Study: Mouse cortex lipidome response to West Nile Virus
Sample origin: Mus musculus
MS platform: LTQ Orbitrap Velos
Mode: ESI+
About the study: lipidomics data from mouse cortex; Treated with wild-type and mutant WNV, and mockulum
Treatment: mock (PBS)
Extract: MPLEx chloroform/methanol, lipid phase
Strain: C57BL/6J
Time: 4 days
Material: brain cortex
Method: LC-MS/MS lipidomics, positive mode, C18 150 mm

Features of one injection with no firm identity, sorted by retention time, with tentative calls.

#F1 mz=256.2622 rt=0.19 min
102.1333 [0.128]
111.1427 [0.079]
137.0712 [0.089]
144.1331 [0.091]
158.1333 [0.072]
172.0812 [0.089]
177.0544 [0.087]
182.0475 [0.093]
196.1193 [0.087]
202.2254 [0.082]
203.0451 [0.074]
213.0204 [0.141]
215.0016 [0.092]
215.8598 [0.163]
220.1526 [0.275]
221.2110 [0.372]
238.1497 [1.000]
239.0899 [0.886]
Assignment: Best ion formula, uncertain: C16H34NO+. Much of the strong signal is not assigned to this ion.

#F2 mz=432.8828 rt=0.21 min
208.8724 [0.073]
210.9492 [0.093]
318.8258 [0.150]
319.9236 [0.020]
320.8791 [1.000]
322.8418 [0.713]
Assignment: Reads as inorganic or metal-containing ion.

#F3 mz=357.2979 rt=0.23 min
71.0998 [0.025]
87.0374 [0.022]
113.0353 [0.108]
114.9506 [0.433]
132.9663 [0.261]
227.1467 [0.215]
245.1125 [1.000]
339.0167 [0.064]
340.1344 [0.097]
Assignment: Best ion formula, uncertain: C21H41O4+. A better scan would help confirm this. Much of the strong signal is not assigned to this ion.

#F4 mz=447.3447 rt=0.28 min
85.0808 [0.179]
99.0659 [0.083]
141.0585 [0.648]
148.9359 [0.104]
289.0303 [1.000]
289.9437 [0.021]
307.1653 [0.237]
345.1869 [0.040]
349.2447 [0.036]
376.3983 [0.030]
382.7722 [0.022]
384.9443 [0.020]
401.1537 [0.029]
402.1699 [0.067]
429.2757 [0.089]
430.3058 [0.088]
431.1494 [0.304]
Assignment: Best ion formula, uncertain: C28H47O4+. This ion alone may not settle the call. Much of the strong signal is not assigned to this ion.

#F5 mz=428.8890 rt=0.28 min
98.9839 [1.000]
149.0443 [0.032]
208.9522 [0.570] "C3H8Cl2O4P+"
318.9206 [0.097]
341.0159 [0.101]
359.0272 [0.115]
Assignment: [M+H]+ of C9H15Cl6O4P; probably Tris(1,3-dichloro-2-propyl) phosphate, O=P(OC(CCl)CCl)(OC(CCl)CCl)OC(CCl)CCl or a near isomer.
Candidates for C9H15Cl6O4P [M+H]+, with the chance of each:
Tris(1,3-dichloro-2-propyl) phosphate, O=P(OC(CCl)CCl)(OC(CCl)CCl)OC(CCl)CCl, p=0.40
none of these, p=0.60

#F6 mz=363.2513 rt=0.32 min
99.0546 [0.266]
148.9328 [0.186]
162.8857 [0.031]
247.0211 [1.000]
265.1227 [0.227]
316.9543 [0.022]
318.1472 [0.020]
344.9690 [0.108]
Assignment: Best ion formula, uncertain: C22H35O4+. A better scan would help confirm this. Much of the strong signal is not assigned to this ion.

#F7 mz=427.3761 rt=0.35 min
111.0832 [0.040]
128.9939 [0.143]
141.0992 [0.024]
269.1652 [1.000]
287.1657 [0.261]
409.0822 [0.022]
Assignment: The ion is C26H51O4+. A better scan would help confirm this. Much of the strong signal is not assigned to this ion.

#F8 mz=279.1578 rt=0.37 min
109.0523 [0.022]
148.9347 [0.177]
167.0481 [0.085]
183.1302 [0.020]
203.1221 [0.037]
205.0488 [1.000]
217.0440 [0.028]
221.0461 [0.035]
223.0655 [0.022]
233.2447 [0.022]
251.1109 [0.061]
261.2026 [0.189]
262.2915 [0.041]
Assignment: The ion is C16H23O4+. A better scan would help confirm this. Much of the strong signal is not assigned to this ion.

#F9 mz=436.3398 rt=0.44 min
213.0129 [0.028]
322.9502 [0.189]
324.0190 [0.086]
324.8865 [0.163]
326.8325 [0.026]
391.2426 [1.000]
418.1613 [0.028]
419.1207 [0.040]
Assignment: Best ion formula, uncertain: C26H46NO4+. Much of the strong signal is not assigned to this ion.

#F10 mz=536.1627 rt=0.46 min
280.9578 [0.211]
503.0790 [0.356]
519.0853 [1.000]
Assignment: Reads as siloxane background ion. A better scan would help confirm this.

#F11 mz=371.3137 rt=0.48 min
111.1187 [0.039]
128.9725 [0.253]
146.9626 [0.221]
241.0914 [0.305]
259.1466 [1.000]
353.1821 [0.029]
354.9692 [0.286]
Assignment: The ion is C22H43O4+. A better scan would help confirm this. Much of the strong signal is not assigned to this ion.

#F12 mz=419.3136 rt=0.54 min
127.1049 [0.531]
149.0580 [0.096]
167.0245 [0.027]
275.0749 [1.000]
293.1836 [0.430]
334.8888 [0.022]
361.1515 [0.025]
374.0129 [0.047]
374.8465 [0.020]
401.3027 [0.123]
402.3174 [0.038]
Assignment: Best ion formula, uncertain: C26H43O4+. A better scan would help confirm this. Much of the strong signal is not assigned to this ion.

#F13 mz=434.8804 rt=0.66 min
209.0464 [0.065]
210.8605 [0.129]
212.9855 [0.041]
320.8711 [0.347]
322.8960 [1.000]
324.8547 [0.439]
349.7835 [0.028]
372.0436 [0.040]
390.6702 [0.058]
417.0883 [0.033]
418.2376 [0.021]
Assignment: Reads as inorganic or metal-containing ion. A better scan would help confirm this.

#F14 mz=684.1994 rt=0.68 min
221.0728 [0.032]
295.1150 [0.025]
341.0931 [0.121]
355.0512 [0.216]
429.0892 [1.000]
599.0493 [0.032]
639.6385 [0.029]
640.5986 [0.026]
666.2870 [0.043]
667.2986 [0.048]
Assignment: Reads as siloxane background ion. A better scan would help confirm this.

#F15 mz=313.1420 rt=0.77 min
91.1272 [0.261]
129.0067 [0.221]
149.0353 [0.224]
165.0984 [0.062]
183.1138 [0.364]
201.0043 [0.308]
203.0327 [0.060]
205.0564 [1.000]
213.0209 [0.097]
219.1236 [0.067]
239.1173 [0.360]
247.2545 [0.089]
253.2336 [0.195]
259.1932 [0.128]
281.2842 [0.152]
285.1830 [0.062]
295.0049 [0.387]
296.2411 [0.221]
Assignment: Best ion formula, uncertain: C19H21O4+. A better scan would help confirm this. Much of the strong signal is not assigned to this ion.

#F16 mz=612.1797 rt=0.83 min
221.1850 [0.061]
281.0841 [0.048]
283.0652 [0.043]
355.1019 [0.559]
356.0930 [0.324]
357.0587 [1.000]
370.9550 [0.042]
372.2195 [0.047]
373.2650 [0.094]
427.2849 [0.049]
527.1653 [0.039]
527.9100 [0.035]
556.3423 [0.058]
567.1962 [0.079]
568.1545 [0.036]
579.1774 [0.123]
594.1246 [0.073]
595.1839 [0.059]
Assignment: Reads as siloxane background ion. A better scan would help confirm this.

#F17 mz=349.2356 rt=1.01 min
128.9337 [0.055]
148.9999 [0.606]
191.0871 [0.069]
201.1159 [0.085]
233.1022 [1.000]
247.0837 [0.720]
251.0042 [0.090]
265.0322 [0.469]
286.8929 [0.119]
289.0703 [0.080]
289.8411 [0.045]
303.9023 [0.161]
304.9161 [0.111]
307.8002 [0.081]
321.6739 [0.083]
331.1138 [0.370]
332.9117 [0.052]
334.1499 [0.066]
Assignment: Best ion formula, uncertain: C21H33O4+. A better scan would help confirm this. Much of the strong signal is not assigned to this ion.

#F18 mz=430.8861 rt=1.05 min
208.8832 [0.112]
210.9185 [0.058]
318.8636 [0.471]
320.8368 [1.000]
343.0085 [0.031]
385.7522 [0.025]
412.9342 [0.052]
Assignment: Reads as inorganic or metal-containing ion.

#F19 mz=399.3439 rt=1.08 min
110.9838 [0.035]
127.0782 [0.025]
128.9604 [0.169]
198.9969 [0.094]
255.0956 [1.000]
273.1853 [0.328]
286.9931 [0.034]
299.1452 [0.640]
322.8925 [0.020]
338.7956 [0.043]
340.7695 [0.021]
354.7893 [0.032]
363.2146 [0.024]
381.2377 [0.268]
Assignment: Best ion formula, uncertain: C24H47O4+. A better scan would help confirm this. Much of the strong signal is not assigned to this ion.

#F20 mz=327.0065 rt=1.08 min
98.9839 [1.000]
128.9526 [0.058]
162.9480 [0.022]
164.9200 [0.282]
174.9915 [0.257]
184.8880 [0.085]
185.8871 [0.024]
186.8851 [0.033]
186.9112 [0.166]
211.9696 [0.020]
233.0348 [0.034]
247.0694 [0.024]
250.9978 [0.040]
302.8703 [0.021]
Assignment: Best ion formula, uncertain: C9H19Cl3O4P+. Likely class: Organic phosphoric acids and derivatives.
Candidates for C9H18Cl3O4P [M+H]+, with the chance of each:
Tris(1-chloro-2-propyl)phosphate, CC(CCl)OP(=O)(OC(C)CCl)OC(C)CCl, p=0.20
none of these, p=0.80

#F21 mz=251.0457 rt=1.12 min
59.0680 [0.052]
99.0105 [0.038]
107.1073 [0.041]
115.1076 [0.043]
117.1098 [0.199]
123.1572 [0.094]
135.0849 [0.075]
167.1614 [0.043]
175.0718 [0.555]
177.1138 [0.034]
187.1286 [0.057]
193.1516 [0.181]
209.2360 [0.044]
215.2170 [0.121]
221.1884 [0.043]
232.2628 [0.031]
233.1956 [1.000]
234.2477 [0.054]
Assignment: Reads as inorganic or metal-containing ion. A better scan would help confirm this.

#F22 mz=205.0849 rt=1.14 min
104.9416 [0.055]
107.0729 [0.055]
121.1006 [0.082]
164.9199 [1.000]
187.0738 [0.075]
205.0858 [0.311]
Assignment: Reads as inorganic or metal-containing ion. A better scan would help confirm this.

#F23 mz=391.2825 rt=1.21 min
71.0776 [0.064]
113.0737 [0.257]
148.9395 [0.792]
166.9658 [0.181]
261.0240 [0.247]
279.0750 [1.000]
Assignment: Best ion formula, uncertain: C24H39O4+. A better scan would help confirm this. Much of the strong signal is not assigned to this ion.

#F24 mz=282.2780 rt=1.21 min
95.0854 [0.100] "C7H11+"
97.1010 [0.148] "C7H13+"
100.0755 [0.066] "C5H10NO+"
109.1009 [0.088] "C8H13+"
111.1166 [0.108] "C8H15+"
114.0910 [0.114] "C6H12NO+"
121.1009 [0.081] "C9H13+"
123.1165 [0.054] "C9H15+"
125.0957 [0.054] "C8H13O+"
128.1066 [0.091] "C7H14NO+"
135.1164 [0.125] "C10H15+"
142.1220 [0.068] "C8H16NO+"
149.1320 [0.122] "C11H17+"
163.1476 [0.082]
177.1633 [0.055]
247.2411 [0.366] "C18H31+ (loss of H2O + NH3)"
265.2518 [0.309] "C18H33O+ (loss of NH3)"
282.2784 [1.000] "C18H36NO+ (precursor)"
Assignment: A weak lead: FA 18:1 amide, C18H35NO, [M+H]+.

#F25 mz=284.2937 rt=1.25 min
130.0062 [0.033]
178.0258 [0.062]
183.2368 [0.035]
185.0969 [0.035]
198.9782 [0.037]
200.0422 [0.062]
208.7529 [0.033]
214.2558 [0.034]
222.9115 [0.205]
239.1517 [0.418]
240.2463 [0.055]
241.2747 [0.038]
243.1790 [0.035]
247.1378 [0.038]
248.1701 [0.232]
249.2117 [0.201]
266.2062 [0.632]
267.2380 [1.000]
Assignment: Best ion formula, uncertain: C18H38NO+. Much of the strong signal is not assigned to this ion.
